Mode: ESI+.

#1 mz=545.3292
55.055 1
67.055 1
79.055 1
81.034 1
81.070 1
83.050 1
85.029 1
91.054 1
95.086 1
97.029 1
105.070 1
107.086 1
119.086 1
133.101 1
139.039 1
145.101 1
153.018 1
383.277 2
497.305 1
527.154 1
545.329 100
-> Mass differences fit C6H10O5 to 383.277. Low-mass fragments fit 105.070 C8H9+, 91.054 C7H7+, 81.070 C6H9+. Collision energy 27.5.
